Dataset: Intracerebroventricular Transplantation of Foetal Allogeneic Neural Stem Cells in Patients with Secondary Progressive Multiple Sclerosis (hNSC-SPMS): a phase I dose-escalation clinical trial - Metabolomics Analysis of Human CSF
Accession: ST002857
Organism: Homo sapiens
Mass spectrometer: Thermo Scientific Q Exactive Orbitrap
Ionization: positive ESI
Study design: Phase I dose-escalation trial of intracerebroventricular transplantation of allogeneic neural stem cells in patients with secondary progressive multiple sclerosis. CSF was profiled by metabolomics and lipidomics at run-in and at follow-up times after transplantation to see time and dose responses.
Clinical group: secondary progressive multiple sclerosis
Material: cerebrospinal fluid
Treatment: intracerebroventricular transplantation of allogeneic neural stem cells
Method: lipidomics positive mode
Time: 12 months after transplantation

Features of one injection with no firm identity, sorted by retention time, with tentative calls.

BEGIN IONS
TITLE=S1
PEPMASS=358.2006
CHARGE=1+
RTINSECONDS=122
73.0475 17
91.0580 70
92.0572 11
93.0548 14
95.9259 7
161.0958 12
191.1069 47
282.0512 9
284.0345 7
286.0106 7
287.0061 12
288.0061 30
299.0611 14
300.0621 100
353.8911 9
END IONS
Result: Composition C21H28NO4+; not identified further. Some main peaks are unassigned, so the spectrum may be mixed.

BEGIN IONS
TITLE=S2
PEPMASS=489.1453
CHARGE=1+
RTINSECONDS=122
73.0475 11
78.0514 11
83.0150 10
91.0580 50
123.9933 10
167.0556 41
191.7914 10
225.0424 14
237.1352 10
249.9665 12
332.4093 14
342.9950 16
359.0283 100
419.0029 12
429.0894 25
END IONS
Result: Reads as siloxane background ion.

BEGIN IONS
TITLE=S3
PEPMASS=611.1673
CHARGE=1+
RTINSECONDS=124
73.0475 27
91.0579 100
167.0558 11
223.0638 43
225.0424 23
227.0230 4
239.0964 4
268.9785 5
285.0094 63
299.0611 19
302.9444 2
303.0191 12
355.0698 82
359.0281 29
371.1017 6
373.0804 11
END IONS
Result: Reads as siloxane background ion.

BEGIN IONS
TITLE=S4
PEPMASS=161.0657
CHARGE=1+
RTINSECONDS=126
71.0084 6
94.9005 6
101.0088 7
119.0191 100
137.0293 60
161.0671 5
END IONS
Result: Reads as magnesium adduct ion (MgC5H13O4+).

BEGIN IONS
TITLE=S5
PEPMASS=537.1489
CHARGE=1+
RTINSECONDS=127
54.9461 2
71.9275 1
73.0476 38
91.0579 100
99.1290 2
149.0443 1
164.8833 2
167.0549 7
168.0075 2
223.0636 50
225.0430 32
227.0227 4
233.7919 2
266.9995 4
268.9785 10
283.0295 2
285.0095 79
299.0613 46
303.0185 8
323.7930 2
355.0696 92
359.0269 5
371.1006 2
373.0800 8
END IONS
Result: Reads as siloxane background ion.

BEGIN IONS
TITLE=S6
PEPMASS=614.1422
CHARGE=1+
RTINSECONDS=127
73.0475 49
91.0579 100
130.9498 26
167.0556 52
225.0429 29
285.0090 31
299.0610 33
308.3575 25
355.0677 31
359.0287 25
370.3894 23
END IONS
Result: Reads as siloxane background ion.

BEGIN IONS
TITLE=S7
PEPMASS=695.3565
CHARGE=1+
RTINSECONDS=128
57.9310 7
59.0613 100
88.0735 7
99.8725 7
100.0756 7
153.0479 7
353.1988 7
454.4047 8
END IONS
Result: Ion formula probably C35H57N2O8P2+. This ion alone may not settle the call.
Peak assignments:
- 59.0613 = C2H7N2+
- 100.0756 = C5H10NO+
- 353.1988 = C18H30N2O3P+
- 454.4047 = C31H52NO+

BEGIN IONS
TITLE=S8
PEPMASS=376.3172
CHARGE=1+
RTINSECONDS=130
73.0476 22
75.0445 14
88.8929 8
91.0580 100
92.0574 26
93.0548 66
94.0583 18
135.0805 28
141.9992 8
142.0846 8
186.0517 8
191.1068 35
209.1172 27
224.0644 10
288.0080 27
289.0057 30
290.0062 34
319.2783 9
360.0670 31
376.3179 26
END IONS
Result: Ion formula probably C22H43NNaO2+. This ion alone may not settle the call. Some main peaks are unassigned, so the spectrum may be mixed. The spectrum may be mixed.

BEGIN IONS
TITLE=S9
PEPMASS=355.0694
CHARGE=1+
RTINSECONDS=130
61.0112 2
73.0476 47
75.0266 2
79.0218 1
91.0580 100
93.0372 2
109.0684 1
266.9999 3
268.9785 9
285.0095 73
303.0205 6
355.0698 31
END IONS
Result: Reads as siloxane background ion.

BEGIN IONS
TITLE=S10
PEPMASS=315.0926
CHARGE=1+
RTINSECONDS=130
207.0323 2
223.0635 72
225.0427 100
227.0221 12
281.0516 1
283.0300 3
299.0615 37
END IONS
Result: Reads as siloxane background ion.

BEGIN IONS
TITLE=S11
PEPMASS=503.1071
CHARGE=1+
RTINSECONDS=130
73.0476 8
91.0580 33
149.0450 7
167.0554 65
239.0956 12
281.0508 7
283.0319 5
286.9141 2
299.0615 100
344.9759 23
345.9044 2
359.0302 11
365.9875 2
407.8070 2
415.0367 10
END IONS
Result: Reads as siloxane background ion.

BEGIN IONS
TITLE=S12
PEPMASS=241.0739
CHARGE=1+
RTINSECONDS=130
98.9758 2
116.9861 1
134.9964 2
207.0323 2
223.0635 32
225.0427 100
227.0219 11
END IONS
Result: Reads as siloxane background ion.

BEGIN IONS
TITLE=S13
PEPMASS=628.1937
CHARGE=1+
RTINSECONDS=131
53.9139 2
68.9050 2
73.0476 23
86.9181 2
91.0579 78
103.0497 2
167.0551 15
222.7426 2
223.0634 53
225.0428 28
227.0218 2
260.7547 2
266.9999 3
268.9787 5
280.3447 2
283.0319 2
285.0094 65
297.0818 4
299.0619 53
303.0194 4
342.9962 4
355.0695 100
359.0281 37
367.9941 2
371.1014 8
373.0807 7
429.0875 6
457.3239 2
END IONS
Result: Reads as siloxane background ion.

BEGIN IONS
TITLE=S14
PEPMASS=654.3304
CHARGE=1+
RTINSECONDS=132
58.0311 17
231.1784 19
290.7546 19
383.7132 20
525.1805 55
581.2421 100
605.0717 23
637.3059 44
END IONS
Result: Ion formula probably C33H54NO8P2+.
Candidates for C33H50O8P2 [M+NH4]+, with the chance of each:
- CC(C)(C)c1ccc(OP2(=O)OCC3(CO2)COP(=O)(Oc2ccc(C(C)(C)C)cc2C(C)(C)C)OC3)c(C(C)(C)C)c1 33%
- not listed 67%
Peak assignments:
- 525.1805 = C25H35O8P2+
- 581.2421 = C29H43O8P2+
- 637.3059 = C33H51O8P2+

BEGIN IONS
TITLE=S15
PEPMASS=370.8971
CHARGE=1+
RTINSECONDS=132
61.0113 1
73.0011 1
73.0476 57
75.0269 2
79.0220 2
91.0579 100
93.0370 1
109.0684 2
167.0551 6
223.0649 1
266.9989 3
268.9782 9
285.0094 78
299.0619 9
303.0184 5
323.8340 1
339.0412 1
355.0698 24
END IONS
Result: Reads as siloxane background ion. The spectrum may be mixed.

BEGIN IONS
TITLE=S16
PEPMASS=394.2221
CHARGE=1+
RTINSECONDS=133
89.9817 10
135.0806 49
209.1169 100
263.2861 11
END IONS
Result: Likely Bisphenol A bis(2,3-dihydroxypropyl) ether, CC(C)(c1ccc(OCC(O)CO)cc1)c1ccc(OCC(O)CO)cc1 (C21H28O6, [M+NH4]+).
Candidates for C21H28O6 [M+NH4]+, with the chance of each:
- Bisphenol A bis(2,3-dihydroxypropyl) ether, CC(C)(c1ccc(OCC(O)CO)cc1)c1ccc(OCC(O)CO)cc1 89%
- CC(C)(c1ccc(OCCOCO)cc1)c1ccc(OCCOCO)cc1 3%
- not listed 8%
Peak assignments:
- 135.0806 = C9H11O+
- 209.1169 = C12H17O3+
